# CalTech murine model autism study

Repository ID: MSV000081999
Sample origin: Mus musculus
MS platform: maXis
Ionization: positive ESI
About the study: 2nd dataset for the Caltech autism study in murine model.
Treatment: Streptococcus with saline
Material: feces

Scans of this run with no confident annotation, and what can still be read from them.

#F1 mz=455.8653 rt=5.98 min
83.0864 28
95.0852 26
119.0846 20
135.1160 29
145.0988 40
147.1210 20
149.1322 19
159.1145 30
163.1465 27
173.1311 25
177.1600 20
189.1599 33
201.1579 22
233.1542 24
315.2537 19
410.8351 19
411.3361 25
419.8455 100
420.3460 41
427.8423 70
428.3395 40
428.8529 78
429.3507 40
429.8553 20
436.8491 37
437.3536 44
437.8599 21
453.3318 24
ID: Neutral losses: HCN to 428.8529. Low-mass fragments fit 173.1311 C13H17+, 163.1465 C12H19+, 149.1322 C11H17+, 135.1160 C10H15+, 119.0846 C9H11+, 95.0852 C7H11+.

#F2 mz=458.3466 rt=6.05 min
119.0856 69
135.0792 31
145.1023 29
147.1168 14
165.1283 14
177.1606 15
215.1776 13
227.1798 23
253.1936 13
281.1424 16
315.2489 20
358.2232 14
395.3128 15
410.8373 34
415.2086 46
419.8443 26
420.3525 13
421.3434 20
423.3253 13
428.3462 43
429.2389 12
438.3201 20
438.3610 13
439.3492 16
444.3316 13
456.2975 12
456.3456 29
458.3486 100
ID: Low-mass fragments fit 147.1168 C11H15+, 119.0856 C9H11+.

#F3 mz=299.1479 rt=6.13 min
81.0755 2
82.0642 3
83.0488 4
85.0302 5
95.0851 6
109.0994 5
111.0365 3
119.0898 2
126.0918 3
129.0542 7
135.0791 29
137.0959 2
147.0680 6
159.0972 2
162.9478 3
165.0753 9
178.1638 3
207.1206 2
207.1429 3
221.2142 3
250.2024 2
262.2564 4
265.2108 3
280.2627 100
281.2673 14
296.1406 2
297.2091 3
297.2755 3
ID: Low-mass fragments fit 129.0542 C6H9O3+, 95.0851 C7H11+.

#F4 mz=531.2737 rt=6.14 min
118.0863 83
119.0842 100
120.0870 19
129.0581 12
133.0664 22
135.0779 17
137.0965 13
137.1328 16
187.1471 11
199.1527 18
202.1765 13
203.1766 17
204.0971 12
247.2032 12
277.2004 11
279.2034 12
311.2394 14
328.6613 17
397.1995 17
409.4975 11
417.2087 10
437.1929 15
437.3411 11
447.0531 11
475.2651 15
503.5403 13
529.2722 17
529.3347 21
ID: Low-mass fragments fit 119.0842 C9H11+, 118.0863 C5H12NO2+.

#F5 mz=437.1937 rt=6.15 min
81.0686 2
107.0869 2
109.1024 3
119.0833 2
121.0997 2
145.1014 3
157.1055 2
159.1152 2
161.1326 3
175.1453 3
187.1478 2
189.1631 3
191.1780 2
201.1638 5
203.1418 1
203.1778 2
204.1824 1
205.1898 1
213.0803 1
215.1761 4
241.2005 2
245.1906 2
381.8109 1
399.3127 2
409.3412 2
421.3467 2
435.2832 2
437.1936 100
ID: Low-mass fragments fit 161.1326 C12H17+, 159.1152 C12H15+, 145.1014 C11H13+, 121.0997 C9H13+, 81.0686 C6H9+.

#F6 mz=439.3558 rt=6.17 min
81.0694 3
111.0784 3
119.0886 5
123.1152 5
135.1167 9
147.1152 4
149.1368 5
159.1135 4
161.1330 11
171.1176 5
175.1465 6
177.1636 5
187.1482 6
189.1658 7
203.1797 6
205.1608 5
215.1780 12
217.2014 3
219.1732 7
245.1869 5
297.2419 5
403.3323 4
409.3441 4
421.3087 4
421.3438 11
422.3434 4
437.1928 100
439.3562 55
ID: Composition C30H47O2+; not identified further.

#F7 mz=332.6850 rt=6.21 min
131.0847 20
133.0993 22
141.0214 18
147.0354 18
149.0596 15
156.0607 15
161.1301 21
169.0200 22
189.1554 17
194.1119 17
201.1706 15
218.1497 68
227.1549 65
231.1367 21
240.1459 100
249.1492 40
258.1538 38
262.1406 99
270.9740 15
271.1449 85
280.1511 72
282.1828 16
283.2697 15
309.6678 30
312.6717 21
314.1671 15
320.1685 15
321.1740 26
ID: Low-mass fragments fit 131.0847 C10H11+.

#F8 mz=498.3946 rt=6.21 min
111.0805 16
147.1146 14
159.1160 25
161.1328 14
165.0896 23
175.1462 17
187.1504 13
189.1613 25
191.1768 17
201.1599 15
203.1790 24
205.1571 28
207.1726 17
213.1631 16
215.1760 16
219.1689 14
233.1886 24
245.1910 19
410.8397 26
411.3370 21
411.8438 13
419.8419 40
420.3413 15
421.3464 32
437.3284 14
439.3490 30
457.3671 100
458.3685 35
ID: Best ion formula, uncertain: C32H52NO3+.

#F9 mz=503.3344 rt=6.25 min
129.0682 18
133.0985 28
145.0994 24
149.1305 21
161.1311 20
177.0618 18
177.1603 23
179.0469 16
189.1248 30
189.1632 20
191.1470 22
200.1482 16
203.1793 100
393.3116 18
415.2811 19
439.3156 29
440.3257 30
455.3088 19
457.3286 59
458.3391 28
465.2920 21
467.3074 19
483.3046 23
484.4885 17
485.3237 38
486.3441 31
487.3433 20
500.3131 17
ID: Tentatively Medicagenic acid, CC1(C)CCC2(C(=O)O)CCC3(C)C(=CCC4C5(C)CC(O)C(O)C(C)(C(=O)O)C5CCC43C)C2C1 (C30H46O6, [M+H]+). Much of the strong signal is not assigned to this ion.

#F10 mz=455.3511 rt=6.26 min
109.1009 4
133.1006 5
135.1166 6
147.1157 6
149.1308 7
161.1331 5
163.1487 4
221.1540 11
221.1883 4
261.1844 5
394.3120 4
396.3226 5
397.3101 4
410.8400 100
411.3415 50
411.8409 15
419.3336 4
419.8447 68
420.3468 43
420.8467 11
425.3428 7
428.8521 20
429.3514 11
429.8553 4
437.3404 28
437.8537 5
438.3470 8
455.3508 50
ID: Composition C30H47O3+; not identified further. A better scan would help confirm this. Much of the strong signal is not assigned to this ion.

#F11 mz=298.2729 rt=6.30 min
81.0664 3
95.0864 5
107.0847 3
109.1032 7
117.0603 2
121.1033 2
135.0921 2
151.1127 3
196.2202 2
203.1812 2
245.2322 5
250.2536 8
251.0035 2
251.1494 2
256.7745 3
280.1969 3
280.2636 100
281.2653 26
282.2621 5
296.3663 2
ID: Composition C18H36NO2+; not identified further. A better scan would help confirm this. Estimated probability 0.98.
Peaks:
280.2636 C18H34NO+ (H2O lost)

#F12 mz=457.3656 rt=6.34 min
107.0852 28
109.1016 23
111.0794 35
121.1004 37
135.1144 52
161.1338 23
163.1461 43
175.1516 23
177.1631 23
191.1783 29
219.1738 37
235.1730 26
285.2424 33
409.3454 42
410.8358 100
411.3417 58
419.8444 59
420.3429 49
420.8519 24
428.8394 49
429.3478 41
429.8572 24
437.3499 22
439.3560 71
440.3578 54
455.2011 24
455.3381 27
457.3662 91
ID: Composition C30H49O3+; not identified further. Much of the strong signal is not assigned to this ion.

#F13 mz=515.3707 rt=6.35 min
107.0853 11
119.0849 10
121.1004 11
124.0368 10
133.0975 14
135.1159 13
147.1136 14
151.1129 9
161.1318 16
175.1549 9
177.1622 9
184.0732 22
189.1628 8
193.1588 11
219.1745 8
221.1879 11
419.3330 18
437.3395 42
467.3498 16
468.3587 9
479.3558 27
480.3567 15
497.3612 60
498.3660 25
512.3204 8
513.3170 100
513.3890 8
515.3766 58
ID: Neutral losses: H2O to 497.3612. Low-mass fragments fit 161.1318 C12H17+, 135.1159 C10H15+, 121.1004 C9H13+, 119.0849 C9H11+, 107.0853 C8H11+.

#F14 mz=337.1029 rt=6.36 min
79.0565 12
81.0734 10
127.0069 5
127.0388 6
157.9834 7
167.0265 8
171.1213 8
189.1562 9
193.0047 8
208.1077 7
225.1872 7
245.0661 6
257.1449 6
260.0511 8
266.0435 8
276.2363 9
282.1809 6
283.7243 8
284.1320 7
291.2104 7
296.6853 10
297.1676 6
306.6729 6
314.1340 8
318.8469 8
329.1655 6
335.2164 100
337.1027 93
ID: Best ion formula, uncertain: C18H18NaO5+. The call may need more than this one scan.

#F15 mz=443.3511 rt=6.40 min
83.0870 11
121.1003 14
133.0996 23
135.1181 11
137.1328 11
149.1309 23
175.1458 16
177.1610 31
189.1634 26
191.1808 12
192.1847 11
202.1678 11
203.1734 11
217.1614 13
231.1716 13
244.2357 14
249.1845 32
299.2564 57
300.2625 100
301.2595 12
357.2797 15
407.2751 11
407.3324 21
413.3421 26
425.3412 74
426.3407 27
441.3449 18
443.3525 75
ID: Composition C29H47O3+; not identified further.

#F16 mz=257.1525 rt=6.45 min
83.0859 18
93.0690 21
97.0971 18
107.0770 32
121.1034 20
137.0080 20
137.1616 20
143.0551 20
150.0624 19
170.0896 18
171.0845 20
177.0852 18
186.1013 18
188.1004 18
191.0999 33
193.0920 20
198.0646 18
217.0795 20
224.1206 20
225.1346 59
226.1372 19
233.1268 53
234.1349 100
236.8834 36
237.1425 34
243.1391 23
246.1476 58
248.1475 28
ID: Low-mass fragments fit 93.0690 C7H9+, 83.0859 C6H11+.

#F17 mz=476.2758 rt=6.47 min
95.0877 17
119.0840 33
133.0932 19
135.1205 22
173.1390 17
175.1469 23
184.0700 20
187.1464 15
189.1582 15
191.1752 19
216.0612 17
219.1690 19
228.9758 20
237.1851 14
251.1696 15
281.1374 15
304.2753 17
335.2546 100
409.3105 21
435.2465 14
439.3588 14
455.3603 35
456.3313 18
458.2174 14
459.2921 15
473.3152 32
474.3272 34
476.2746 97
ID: Best ion formula, uncertain: C23H43NO7P+.

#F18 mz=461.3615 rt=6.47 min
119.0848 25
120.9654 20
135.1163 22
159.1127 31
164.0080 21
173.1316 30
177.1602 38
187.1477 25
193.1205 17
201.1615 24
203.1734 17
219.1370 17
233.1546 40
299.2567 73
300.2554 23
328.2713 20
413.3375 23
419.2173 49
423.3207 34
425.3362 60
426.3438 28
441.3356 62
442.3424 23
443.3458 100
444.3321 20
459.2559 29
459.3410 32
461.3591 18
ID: Best ion formula, uncertain: C29H49O4+.

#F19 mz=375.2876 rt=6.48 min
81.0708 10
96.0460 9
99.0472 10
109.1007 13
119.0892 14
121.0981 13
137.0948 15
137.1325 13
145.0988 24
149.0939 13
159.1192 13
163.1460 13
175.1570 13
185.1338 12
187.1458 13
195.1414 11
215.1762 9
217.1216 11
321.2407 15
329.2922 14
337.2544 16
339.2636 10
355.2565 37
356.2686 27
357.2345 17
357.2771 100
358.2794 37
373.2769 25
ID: Composition C24H39O3+; not identified further.
